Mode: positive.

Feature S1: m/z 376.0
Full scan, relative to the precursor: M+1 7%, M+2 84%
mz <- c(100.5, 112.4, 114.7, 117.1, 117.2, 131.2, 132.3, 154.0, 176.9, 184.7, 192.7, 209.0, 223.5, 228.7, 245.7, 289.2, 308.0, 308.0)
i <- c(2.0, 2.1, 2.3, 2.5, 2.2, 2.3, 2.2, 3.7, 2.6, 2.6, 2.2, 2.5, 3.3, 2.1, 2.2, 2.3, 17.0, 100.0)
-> [M+H]+ of C15H16Cl3N3O2, probably Prochloraz, CCCN(CCOc1c(Cl)cc(Cl)cc1Cl)C(=O)n1ccnc1. Likely class: Phenol ethers. This scan alone may not settle the call. Eluted at 9.0 min. Collision energy 35.
Structure candidates for C15H16Cl3N3O2 [M+H]+, most likely first: Prochloraz, CCCN(CCOc1c(Cl)cc(Cl)cc1Cl)C(=O)n1ccnc1 (0.88); other (0.12)

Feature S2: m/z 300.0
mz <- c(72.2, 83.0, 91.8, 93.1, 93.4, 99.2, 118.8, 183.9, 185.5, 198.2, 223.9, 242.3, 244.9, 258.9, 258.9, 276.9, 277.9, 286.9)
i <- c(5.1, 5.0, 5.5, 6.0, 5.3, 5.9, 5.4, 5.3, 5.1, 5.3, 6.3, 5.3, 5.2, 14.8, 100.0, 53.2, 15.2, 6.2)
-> Likely salt cluster ion: C6H10NO5Na2K2+. This scan alone may not settle the call. Eluted at 5.1 min. Collision energy 35.

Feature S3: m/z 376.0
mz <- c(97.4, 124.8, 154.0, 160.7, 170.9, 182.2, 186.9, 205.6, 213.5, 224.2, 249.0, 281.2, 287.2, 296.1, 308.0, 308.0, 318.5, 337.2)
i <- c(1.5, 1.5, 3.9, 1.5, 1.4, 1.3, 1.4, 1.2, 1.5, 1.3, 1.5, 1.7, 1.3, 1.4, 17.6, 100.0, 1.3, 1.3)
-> [M+H]+ of C15H16Cl3N3O2, probably Prochloraz, CCCN(CCOc1c(Cl)cc(Cl)cc1Cl)C(=O)n1ccnc1. This scan alone may not settle the call. Eluted at 3.6 min. Collision energy 35.
Structure candidates for C15H16Cl3N3O2 [M+H]+, most likely first: Prochloraz, CCCN(CCOc1c(Cl)cc(Cl)cc1Cl)C(=O)n1ccnc1 (0.89); other (0.11)

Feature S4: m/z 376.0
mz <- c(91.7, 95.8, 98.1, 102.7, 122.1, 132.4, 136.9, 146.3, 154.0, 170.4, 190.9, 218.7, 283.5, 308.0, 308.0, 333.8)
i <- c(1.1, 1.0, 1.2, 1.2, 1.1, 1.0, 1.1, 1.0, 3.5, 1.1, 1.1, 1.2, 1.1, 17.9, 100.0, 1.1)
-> Best structure, with high confidence: Prochloraz, CCCN(CCOc1c(Cl)cc(Cl)cc1Cl)C(=O)n1ccnc1 (C15H16Cl3N3O2, [M+H]+). This scan alone may not settle the call. Eluted at 4.0 min. Collision energy 35.
Structure candidates for C15H16Cl3N3O2 [M+H]+, most likely first: Prochloraz, CCCN(CCOc1c(Cl)cc(Cl)cc1Cl)C(=O)n1ccnc1 (0.91); other (0.09)

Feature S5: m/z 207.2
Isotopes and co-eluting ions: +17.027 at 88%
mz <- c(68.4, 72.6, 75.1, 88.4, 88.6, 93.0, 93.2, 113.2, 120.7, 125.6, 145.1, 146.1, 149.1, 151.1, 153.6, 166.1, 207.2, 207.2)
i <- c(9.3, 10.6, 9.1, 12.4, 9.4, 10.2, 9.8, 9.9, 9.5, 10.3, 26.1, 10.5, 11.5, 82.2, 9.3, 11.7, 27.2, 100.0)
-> Best ion formula, uncertain: C10H23O4+. The call may need more than this one scan. Eluted at 1.3 min. Collision energy 35.

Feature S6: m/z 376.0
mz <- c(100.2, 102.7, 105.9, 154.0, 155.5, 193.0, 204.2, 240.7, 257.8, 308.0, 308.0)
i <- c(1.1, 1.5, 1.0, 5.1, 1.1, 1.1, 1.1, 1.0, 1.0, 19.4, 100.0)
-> Best structure, with high confidence: Prochloraz, CCCN(CCOc1c(Cl)cc(Cl)cc1Cl)C(=O)n1ccnc1 (C15H16Cl3N3O2, [M+H]+). This scan alone may not settle the call. Eluted at 4.2 min. Collision energy 35.
Structure candidates for C15H16Cl3N3O2 [M+H]+, most likely first: Prochloraz, CCCN(CCOc1c(Cl)cc(Cl)cc1Cl)C(=O)n1ccnc1 (0.91); other (0.09)

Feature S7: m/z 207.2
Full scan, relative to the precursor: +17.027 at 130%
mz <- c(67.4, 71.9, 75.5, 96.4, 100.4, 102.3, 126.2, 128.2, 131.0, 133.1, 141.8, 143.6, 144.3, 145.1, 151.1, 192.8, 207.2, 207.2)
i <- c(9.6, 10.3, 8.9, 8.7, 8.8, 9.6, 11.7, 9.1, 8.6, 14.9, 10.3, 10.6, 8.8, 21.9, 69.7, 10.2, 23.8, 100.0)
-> Best ion formula, uncertain: C10H23O4+. The call may need more than this one scan. Eluted at 1.1 min. Collision energy 35.

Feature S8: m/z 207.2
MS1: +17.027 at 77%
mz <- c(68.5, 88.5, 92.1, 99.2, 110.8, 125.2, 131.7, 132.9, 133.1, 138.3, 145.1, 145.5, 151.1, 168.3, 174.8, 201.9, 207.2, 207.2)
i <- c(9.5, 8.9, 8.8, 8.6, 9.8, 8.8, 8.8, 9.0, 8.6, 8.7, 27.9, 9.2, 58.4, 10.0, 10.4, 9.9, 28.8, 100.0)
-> Best ion formula, uncertain: C10H23O4+. The call may need more than this one scan. Eluted at 3.2 min. Collision energy 35.

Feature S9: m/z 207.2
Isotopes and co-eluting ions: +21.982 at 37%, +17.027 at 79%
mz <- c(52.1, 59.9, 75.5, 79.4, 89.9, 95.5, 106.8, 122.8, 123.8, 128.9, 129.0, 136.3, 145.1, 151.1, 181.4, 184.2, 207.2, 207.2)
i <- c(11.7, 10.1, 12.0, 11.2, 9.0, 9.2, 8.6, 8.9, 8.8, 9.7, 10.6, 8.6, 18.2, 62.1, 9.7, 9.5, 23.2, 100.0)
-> Best ion formula, uncertain: C10H23O4+. The call may need more than this one scan. Eluted at 1.0 min. Collision energy 35.

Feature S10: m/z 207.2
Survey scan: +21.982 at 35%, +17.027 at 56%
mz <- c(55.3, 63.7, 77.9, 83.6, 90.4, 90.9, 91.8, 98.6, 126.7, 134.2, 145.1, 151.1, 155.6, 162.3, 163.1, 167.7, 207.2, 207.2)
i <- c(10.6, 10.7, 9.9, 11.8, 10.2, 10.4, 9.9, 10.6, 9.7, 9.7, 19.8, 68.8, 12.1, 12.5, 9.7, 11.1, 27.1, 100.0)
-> Best ion formula, uncertain: C10H23O4+. The call may need more than this one scan. Eluted at 2.3 min. Collision energy 35.

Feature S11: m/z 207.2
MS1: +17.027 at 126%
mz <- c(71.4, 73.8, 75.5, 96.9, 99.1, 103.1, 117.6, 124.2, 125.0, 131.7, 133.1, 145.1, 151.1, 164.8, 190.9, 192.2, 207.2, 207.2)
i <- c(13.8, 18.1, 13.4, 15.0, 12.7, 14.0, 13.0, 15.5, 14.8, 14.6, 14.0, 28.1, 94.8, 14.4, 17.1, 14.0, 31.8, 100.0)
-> Best ion formula, uncertain: C10H23O4+. The call may need more than this one scan. Eluted at 2.6 min. Collision energy 35.

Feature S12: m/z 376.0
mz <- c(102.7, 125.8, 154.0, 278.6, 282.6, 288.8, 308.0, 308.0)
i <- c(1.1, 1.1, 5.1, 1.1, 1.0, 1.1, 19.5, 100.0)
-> Best structure, with high confidence: Prochloraz, CCCN(CCOc1c(Cl)cc(Cl)cc1Cl)C(=O)n1ccnc1 (C15H16Cl3N3O2, [M+H]+). This scan alone may not settle the call. Eluted at 4.3 min. Collision energy 35.
Structure candidates for C15H16Cl3N3O2 [M+H]+, most likely first: Prochloraz, CCCN(CCOc1c(Cl)cc(Cl)cc1Cl)C(=O)n1ccnc1 (0.91); other (0.09)

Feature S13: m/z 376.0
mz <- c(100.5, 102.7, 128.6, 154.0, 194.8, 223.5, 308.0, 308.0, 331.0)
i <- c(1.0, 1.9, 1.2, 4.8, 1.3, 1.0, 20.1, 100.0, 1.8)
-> Best structure, with high confidence: Prochloraz, CCCN(CCOc1c(Cl)cc(Cl)cc1Cl)C(=O)n1ccnc1 (C15H16Cl3N3O2, [M+H]+). This scan alone may not settle the call. Eluted at 4.7 min. Collision energy 35.
Structure candidates for C15H16Cl3N3O2 [M+H]+, most likely first: Prochloraz, CCCN(CCOc1c(Cl)cc(Cl)cc1Cl)C(=O)n1ccnc1 (0.90); other (0.10)

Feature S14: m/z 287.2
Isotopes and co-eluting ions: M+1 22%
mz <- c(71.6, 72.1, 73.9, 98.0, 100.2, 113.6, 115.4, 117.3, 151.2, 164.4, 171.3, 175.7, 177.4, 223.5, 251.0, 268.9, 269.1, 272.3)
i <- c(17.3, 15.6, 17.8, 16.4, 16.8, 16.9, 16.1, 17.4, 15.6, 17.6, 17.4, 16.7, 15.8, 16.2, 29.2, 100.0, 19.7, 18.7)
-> Best ion formula, uncertain: C14H19N6O+. The call may need more than this one scan. Eluted at 5.7 min. Collision energy 35.

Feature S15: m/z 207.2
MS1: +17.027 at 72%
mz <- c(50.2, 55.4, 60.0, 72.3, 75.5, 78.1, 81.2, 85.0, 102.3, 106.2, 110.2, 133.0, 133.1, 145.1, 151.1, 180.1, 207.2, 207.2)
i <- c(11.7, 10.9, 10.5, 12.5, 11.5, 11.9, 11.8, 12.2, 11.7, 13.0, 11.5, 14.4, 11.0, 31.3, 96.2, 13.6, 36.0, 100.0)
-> Best ion formula, uncertain: C10H23O4+. The call may need more than this one scan. Eluted at 1.8 min. Collision energy 35.

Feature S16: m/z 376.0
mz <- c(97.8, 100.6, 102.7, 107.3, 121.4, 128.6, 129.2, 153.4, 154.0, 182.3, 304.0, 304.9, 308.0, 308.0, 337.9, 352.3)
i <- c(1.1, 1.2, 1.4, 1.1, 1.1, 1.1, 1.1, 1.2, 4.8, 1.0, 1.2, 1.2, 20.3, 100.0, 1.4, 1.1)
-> Best structure, with high confidence: Prochloraz, CCCN(CCOc1c(Cl)cc(Cl)cc1Cl)C(=O)n1ccnc1 (C15H16Cl3N3O2, [M+H]+). This scan alone may not settle the call. Eluted at 3.9 min. Collision energy 35.
Structure candidates for C15H16Cl3N3O2 [M+H]+, most likely first: Prochloraz, CCCN(CCOc1c(Cl)cc(Cl)cc1Cl)C(=O)n1ccnc1 (0.91); other (0.09)

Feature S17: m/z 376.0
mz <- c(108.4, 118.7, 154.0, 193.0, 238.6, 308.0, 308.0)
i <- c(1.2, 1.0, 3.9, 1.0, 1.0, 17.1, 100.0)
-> Best structure, with high confidence: Prochloraz, CCCN(CCOc1c(Cl)cc(Cl)cc1Cl)C(=O)n1ccnc1 (C15H16Cl3N3O2, [M+H]+). This scan alone may not settle the call. Eluted at 4.1 min. Collision energy 35.
Structure candidates for C15H16Cl3N3O2 [M+H]+, most likely first: Prochloraz, CCCN(CCOc1c(Cl)cc(Cl)cc1Cl)C(=O)n1ccnc1 (0.91); other (0.09)

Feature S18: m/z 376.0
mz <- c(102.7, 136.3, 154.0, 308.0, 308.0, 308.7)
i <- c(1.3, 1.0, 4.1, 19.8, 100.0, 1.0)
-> Best structure, with high confidence: Prochloraz, CCCN(CCOc1c(Cl)cc(Cl)cc1Cl)C(=O)n1ccnc1 (C15H16Cl3N3O2, [M+H]+). This scan alone may not settle the call. Eluted at 4.6 min. Collision energy 35.
Structure candidates for C15H16Cl3N3O2 [M+H]+, most likely first: Prochloraz, CCCN(CCOc1c(Cl)cc(Cl)cc1Cl)C(=O)n1ccnc1 (0.91); other (0.09)

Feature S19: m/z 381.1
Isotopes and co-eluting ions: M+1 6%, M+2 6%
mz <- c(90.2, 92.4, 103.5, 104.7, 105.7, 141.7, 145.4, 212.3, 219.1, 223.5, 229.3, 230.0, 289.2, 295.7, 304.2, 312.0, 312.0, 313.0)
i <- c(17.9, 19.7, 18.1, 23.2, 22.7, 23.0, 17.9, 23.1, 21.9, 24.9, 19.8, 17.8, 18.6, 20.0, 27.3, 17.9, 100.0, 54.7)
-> Best ion formula, uncertain: C15H18NaO10+. The call may need more than this one scan. Eluted at 8.3 min. Collision energy 35.

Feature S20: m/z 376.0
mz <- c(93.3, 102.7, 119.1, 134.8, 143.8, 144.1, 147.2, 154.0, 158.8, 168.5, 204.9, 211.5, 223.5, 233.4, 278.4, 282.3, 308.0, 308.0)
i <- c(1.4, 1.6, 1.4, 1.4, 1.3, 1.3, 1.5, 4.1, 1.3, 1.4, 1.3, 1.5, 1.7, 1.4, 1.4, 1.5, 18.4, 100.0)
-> Best structure, with high confidence: Prochloraz, CCCN(CCOc1c(Cl)cc(Cl)cc1Cl)C(=O)n1ccnc1 (C15H16Cl3N3O2, [M+H]+). This scan alone may not settle the call. Eluted at 3.7 min. Collision energy 35.
Structure candidates for C15H16Cl3N3O2 [M+H]+, most likely first: Prochloraz, CCCN(CCOc1c(Cl)cc(Cl)cc1Cl)C(=O)n1ccnc1 (0.91); other (0.09)

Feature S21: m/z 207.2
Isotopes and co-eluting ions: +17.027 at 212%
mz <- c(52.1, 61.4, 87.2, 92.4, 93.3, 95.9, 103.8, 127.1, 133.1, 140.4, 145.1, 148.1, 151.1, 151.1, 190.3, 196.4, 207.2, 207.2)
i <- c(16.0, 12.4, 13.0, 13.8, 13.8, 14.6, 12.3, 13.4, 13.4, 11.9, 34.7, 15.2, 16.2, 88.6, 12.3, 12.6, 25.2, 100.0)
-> Best ion formula, uncertain: C10H23O4+. The call may need more than this one scan. Eluted at 2.1 min. Collision energy 35.

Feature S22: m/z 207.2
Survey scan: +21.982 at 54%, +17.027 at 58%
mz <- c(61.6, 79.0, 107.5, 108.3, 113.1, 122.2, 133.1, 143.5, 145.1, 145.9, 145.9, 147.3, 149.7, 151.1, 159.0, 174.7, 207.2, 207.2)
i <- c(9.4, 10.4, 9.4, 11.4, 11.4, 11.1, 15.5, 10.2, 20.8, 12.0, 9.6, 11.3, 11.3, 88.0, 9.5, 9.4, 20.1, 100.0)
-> Best ion formula, uncertain: C10H23O4+. The call may need more than this one scan. Eluted at 1.4 min. Collision energy 35.

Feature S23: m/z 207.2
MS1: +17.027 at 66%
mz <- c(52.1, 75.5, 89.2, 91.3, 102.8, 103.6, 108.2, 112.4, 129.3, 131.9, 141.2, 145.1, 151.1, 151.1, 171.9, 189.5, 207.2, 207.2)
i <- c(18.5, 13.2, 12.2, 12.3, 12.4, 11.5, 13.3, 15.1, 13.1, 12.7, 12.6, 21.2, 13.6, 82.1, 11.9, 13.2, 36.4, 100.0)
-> Best ion formula, uncertain: C10H23O4+. The call may need more than this one scan. Eluted at 2.7 min. Collision energy 35.

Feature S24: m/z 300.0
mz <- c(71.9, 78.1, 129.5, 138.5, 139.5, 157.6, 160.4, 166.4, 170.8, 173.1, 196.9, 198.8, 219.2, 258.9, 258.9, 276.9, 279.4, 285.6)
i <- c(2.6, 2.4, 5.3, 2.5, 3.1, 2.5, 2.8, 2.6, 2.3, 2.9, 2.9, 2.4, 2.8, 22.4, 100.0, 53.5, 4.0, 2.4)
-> Likely salt cluster ion: C6H10NO5Na2K2+. This scan alone may not settle the call. Eluted at 5.1 min. Collision energy 35.

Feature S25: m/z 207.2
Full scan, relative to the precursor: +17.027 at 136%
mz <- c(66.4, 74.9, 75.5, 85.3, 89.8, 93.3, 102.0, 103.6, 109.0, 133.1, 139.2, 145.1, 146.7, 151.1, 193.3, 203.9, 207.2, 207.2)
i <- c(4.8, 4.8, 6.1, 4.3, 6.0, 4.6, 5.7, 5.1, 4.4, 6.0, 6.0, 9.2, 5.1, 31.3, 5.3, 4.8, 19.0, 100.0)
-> Best ion formula, uncertain: C10H23O4+. The call may need more than this one scan. Eluted at 2.6 min. Collision energy 35.

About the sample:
Organism listed for the study: Lotus japonicus
Mass spectrometer: LTQ-FT (Thermo Fisher Scientific)
Sample metadata: tissue: flower; ecotype: B-129; organism: Lotus japonicus
Dataset: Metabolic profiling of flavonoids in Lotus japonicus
